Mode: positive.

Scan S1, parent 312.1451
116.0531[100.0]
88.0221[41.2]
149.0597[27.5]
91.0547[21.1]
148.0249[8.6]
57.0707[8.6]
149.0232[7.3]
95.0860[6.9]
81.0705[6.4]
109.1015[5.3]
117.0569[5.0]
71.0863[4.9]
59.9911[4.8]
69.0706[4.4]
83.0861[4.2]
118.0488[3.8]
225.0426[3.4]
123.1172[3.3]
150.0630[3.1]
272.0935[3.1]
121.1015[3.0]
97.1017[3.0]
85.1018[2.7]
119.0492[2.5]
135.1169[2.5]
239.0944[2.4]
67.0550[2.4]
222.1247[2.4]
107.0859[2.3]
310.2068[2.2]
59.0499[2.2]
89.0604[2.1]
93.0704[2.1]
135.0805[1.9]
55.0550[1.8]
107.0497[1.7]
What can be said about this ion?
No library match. Formula: undetermined. By mass alone: 95.0860 C7H11+, 91.0547 C7H7+, 57.0707 C4H9+. Commonly read as 91.0547 (benzyl or tropylium), though other structures fit. Eluted at 25.9 min.

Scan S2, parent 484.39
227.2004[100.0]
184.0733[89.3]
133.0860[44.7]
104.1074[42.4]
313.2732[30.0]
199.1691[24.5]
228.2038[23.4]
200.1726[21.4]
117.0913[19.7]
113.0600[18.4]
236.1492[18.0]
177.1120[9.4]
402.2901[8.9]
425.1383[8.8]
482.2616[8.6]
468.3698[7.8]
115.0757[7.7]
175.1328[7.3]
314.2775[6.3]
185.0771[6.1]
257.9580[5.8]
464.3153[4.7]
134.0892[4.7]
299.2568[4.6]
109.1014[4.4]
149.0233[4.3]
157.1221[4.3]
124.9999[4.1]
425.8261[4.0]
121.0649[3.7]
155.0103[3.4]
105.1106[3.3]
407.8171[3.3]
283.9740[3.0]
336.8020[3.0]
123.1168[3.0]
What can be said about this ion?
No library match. Formula: undetermined. By mass alone: 117.0913 C6H13O2+, 113.0600 C6H9O2+, 104.1074 C5H14NO+. Commonly read as 104.1074 (choline), though other structures fit. Eluted at 25.9 min.

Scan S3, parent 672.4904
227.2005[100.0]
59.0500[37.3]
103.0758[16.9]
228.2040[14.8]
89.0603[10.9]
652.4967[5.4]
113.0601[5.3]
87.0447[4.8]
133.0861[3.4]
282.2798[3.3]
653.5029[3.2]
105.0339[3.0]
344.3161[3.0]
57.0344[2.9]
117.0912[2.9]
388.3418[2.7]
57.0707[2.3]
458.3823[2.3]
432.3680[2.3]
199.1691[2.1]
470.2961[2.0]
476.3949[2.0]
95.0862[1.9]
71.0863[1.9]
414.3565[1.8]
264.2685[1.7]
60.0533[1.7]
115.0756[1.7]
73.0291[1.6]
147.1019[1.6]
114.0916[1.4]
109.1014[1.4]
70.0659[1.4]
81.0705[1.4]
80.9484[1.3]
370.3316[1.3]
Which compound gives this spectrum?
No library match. Formula: undetermined. By mass alone: 103.0758 C5H11O2+, 89.0603 C4H9O2+, 59.0500 C3H7O+. Eluted at 25.9 min.

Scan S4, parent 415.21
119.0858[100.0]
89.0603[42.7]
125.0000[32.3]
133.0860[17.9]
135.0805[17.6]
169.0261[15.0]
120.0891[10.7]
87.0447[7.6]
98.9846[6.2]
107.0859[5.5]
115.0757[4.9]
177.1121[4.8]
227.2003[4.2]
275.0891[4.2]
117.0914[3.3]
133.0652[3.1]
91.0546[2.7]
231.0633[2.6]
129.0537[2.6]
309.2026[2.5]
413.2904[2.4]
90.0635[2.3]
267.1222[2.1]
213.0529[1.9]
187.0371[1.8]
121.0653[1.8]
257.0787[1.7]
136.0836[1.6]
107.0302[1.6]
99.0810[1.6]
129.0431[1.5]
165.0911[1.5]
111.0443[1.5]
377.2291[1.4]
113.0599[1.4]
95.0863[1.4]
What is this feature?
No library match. Formula: undetermined. By mass alone: 119.0858 C9H11+, 89.0603 C4H9O2+, 87.0447 C4H7O2+. Commonly read as 89.0603 (polyethylene glycol unit), though other structures fit. Eluted at 25.9 min.

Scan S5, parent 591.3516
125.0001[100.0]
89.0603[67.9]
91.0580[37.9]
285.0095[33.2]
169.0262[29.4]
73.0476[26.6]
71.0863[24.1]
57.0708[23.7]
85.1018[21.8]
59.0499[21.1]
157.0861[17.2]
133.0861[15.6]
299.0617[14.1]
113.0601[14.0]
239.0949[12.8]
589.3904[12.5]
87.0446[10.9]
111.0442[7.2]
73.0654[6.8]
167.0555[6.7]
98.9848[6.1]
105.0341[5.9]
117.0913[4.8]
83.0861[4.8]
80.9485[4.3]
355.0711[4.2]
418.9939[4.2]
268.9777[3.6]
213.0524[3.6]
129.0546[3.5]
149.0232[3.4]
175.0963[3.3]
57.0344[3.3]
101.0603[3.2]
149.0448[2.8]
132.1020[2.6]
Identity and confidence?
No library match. Formula: undetermined. By mass alone: 89.0603 C4H9O2+, 85.1018 C6H13+, 71.0863 C5H11+. Commonly read as 89.0603 (polyethylene glycol unit), though other structures fit. Eluted at 25.9 min.

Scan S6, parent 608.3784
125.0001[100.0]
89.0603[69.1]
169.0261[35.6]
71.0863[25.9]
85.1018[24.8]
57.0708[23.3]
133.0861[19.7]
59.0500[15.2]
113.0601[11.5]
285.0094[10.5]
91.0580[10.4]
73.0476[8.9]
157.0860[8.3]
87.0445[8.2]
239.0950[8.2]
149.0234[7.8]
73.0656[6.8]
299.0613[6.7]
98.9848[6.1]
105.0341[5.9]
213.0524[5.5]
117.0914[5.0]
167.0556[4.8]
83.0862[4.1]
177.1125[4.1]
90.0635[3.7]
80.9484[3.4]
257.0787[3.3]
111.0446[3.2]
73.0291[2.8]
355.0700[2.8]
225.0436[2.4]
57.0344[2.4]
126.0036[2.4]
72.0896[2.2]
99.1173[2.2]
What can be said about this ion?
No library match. Formula: undetermined. By mass alone: 89.0603 C4H9O2+, 85.1018 C6H13+, 71.0863 C5H11+. Commonly read as 89.0603 (polyethylene glycol unit), though other structures fit. Eluted at 25.9 min.

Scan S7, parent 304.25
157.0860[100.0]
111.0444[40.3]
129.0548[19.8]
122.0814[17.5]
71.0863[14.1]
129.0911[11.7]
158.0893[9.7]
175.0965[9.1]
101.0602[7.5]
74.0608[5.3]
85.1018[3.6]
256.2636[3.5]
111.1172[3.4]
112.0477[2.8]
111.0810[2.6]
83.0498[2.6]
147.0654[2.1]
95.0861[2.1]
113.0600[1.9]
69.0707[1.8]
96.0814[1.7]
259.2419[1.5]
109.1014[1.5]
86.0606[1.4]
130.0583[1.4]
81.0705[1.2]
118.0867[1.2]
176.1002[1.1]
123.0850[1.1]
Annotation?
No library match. Formula: undetermined. By mass alone: 122.0814 C4H12NO3+, 101.0602 C5H9O2+, 71.0863 C5H11+. Eluted at 25.9 min.

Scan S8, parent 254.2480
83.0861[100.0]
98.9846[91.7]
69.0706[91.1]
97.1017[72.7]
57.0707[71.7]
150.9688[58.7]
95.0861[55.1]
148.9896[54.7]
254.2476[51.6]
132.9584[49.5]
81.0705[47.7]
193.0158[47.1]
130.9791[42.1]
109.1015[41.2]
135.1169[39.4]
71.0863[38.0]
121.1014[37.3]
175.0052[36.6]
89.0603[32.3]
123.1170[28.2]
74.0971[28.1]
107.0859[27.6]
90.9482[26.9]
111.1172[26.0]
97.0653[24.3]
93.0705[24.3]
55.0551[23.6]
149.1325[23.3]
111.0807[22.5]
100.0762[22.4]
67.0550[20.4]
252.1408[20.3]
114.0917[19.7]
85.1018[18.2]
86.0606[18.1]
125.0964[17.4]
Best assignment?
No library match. Formula: undetermined. By mass alone: 97.1017 C7H13+, 83.0861 C6H11+, 69.0706 C5H9+. Eluted at 25.9 min.

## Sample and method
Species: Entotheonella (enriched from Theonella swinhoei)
Mass spectrometer: Q Exactive
Project: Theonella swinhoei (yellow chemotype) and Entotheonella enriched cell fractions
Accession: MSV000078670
